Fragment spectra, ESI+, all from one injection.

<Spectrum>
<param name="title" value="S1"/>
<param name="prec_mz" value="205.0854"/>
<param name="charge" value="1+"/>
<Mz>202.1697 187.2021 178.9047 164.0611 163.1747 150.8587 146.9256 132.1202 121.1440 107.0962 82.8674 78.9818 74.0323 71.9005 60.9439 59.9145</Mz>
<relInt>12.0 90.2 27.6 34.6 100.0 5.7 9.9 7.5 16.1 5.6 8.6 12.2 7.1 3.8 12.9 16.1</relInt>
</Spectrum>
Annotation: Ion formula probably C12H13O3+. A better scan would help confirm this. Much of the strong signal is not assigned to this ion. Retention 2927 s.

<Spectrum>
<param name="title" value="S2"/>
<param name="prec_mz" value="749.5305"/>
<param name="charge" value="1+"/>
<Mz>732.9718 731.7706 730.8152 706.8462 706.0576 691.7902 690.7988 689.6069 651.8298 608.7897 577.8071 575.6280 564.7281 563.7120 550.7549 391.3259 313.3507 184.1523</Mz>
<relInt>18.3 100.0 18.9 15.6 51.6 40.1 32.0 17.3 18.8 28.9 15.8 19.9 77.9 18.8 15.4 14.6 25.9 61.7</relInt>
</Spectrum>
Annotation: Ion formula probably C40H78O10P+. Another ion of the same compound would help confirm this. Much of the strong signal is not assigned to this ion. Retention 2915 s.

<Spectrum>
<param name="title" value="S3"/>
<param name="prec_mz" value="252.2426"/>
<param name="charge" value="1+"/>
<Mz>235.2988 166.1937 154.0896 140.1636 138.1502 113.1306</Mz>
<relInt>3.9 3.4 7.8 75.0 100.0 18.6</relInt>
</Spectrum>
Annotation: The ion is C15H30N3+. A better scan would help confirm this. Much of the strong signal is not assigned to this ion. Retention 2922 s.

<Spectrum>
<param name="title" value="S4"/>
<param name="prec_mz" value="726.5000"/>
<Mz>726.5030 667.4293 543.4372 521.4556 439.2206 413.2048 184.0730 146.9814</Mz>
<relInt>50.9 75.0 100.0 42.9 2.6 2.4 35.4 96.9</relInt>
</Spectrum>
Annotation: C38H74NNaO8P+; most likely C38H74NO8P as [M+Na]+. No structure assigned. Likely class: Glycerophospholipids. Confidence 0.87. Retention 2878 s.
Assigned peaks: 146.9814: C2H5NaO4P+ | 521.4556: C33H61O4+ | 667.4293: C35H65NaO8P+ (C3H9N lost) | 726.5030: C38H74NNaO8P+ precursor

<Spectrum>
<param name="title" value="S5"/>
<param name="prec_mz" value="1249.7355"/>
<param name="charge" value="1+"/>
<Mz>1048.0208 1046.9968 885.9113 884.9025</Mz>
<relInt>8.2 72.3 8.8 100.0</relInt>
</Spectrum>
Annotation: The ion is C60H110N2NaO23+. A better scan would help confirm this. Retention 2928 s.

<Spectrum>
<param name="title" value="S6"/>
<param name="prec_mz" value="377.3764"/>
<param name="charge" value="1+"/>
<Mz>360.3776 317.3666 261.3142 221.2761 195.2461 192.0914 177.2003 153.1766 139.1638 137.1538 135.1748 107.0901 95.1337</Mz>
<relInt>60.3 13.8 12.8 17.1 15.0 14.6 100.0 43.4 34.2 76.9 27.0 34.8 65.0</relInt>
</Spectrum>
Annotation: Ion formula probably C26H49O+. A better scan would help confirm this. Much of the strong signal is not assigned to this ion. Retention 2914 s.

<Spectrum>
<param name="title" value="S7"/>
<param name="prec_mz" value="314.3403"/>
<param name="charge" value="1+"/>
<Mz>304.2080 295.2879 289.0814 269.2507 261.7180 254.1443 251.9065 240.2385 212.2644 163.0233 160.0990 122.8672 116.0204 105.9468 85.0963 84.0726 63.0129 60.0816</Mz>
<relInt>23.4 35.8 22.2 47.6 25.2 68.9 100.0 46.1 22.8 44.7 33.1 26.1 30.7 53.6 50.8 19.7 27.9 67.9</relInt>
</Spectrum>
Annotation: Ion formula probably C20H44NO+. A better scan would help confirm this. Much of the strong signal is not assigned to this ion. Retention 2862 s.

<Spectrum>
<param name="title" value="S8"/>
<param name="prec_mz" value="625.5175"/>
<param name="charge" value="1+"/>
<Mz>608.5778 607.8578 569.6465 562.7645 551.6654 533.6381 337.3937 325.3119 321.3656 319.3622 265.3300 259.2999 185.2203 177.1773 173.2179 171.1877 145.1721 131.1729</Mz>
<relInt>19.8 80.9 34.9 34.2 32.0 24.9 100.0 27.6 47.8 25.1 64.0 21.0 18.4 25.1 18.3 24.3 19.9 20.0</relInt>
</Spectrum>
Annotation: The ion is C41H69O4+. A better scan would help confirm this. Much of the strong signal is not assigned to this ion. Retention 2903 s.

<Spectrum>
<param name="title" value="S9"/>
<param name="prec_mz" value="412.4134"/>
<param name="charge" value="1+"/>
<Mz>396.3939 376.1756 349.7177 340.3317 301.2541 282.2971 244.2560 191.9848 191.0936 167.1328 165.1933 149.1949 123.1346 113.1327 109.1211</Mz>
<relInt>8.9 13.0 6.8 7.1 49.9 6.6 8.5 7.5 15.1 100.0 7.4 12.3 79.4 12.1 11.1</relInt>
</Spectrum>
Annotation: Ion formula probably C26H54NO2+. A better scan would help confirm this. Much of the strong signal is not assigned to this ion. Retention 2918 s.

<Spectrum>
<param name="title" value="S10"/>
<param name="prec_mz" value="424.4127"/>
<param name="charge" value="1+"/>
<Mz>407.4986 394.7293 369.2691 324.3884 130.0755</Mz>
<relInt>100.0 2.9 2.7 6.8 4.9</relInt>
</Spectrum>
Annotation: The ion is C27H54NO2+. A better scan would help confirm this. Much of the strong signal is not assigned to this ion. Retention 2909 s.

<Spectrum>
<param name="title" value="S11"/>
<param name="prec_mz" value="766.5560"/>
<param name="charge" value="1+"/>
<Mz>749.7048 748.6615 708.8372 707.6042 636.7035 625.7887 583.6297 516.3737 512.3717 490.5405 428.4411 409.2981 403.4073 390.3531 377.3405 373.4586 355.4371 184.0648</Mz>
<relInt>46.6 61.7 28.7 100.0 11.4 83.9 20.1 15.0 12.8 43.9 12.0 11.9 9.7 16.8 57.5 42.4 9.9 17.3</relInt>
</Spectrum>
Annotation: Ion formula probably C40H81NO10P+. Much of the strong signal is not assigned to this ion. Retention 2908 s.

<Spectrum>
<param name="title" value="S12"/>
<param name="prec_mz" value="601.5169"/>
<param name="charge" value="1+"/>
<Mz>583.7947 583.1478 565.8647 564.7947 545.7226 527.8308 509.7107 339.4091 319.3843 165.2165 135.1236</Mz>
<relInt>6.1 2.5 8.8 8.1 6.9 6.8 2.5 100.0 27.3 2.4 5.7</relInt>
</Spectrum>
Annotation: Ion formula probably C39H69O4+. A better scan would help confirm this. Much of the strong signal is not assigned to this ion. Retention 2907 s.

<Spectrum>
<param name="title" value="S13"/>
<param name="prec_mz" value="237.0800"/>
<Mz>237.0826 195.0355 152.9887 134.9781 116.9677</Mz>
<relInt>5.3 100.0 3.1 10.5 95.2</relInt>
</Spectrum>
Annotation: Probably not a sample metabolite as such: calcium adduct ion, CaC8H21O3S+. Confidence 0.93. Retention 2869 s.

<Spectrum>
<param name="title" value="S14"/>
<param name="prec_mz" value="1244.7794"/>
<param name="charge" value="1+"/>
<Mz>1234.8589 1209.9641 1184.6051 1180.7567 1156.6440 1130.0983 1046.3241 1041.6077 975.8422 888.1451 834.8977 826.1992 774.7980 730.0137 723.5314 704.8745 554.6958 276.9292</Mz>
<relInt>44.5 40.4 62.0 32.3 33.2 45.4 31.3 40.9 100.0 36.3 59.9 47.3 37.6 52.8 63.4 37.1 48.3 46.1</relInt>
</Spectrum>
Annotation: The ion is C60H114N3O23+. Another ion of the same compound would help confirm this. Much of the strong signal is not assigned to this ion. Retention 2931 s.

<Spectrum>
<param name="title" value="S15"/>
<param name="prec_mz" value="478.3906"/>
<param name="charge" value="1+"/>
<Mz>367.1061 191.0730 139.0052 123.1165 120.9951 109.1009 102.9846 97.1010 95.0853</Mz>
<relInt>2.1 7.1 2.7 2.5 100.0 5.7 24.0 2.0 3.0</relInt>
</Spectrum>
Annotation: Small ions: 109.1009 C8H13+. Formula candidates: C26H56NO4S+ (87% of fragment height). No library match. Retention 2888 s.

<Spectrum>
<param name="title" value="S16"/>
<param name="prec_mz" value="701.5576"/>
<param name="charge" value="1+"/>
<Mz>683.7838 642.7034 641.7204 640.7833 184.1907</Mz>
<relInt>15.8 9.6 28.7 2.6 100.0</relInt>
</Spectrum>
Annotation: The ion is C39H78N2O6P+. A better scan would help confirm this. Much of the strong signal is not assigned to this ion. Retention 2932 s.

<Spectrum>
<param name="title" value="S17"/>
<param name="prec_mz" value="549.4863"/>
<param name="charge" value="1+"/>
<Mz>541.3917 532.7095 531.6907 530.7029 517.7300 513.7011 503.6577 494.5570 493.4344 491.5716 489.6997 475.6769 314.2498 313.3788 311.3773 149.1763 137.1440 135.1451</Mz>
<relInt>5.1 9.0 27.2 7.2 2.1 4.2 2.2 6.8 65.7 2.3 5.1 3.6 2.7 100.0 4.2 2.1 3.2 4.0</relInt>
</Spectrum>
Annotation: The ion is C35H65O4+. A better scan would help confirm this. Much of the strong signal is not assigned to this ion. Retention 2858 s.

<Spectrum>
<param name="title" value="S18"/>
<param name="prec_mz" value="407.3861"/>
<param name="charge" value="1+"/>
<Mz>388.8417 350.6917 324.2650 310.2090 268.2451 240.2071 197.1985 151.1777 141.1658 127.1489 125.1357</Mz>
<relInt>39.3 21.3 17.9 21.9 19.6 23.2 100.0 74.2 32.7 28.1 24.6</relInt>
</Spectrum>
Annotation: The ion is C27H51O2+. A better scan would help confirm this. Much of the strong signal is not assigned to this ion. Retention 2869 s.

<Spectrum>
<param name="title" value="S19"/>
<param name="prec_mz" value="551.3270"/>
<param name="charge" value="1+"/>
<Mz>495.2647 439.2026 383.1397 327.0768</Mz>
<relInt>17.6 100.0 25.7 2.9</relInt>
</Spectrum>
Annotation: [M+H]+ of C34H47O4P; a weak lead is bis(2,4-ditert-butylphenyl) phenyl phosphate, CC(C)(C)c1ccc(OP(=O)(Oc2ccccc2)Oc2ccc(C(C)(C)C)cc2C(C)(C)C)c(C(C)(C)C)c1 or something close to it. Likely class: Organic phosphoric acids and derivatives. Confidence 0.52. Retention 2903 s.
Assigned peaks: 383.1397: C22H24O4P+ | 439.2026: C26H32O4P+ | 495.2647: C30H40O4P+ (C4H8 lost)
Ranked candidates for C34H47O4P [M+H]+: 0.34 bis(2,4-ditert-butylphenyl) phenyl phosphate, CC(C)(C)c1ccc(OP(=O)(Oc2ccccc2)Oc2ccc(C(C)(C)C)cc2C(C)(C)C)c(C(C)(C)C)c1 | 0.66 something else

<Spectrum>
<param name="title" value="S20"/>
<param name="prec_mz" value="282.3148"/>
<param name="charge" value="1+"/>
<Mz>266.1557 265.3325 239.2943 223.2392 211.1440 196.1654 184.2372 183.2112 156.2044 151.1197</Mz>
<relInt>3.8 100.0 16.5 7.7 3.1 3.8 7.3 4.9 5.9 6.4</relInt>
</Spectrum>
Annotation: Ion formula probably C19H40N+. A better scan would help confirm this. Much of the strong signal is not assigned to this ion. Retention 2904 s.

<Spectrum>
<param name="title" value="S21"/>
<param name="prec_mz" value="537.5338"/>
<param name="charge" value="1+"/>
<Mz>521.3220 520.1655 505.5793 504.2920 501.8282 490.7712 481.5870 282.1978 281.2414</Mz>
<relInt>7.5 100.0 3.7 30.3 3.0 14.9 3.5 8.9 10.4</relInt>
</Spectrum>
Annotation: Ion formula probably C34H69N2O2+. A better scan would help confirm this. Much of the strong signal is not assigned to this ion. Retention 2932 s.

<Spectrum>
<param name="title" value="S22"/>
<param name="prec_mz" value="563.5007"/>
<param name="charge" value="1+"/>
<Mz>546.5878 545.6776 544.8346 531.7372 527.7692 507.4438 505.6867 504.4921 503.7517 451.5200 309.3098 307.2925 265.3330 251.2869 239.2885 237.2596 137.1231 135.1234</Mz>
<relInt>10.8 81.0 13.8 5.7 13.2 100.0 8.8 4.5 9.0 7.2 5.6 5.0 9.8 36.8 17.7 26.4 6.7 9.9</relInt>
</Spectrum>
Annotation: The ion is C36H67O4+. A better scan would help confirm this. Retention 2900 s.

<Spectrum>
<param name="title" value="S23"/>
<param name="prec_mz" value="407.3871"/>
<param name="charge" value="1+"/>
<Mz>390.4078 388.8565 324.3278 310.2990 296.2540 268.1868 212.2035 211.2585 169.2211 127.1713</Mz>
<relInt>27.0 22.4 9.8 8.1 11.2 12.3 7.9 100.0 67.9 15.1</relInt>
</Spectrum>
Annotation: The ion is C27H51O2+. A better scan would help confirm this. Much of the strong signal is not assigned to this ion. Retention 2930 s.

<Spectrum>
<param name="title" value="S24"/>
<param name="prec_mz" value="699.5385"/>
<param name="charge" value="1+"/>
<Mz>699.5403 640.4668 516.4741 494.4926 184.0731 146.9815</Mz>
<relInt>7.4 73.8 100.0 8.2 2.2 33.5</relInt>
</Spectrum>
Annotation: C37H77N2NaO6P+; most likely C37H77N2O6P as [M+Na]+. No structure assigned. Confidence 0.96. Retention 2910 s.
Assigned peaks: 146.9815: C2H5NaO4P+ | 494.4926: C32H64NO2+ | 640.4668: C34H68NNaO6P+ (C3H9N lost) | 699.5403: C37H77N2NaO6P+ precursor

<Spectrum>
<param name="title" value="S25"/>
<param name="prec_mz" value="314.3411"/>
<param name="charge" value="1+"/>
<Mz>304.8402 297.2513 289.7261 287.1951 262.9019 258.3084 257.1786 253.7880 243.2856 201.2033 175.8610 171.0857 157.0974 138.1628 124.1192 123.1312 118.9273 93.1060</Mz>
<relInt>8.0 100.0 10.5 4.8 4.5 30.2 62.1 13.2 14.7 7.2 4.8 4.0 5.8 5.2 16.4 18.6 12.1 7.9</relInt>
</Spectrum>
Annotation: Ion formula probably C20H44NO+. A better scan would help confirm this. Much of the strong signal is not assigned to this ion. Retention 2926 s.

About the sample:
Species: Homo sapiens
MS platform: LTQ Orbitrap Velos
Study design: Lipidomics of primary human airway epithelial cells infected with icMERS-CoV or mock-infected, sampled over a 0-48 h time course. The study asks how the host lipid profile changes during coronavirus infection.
Time: 36 h
Method: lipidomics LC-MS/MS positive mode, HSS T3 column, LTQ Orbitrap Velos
Material: primary human airway epithelial cells
Treatment: icMERS-CoV infection
Dataset: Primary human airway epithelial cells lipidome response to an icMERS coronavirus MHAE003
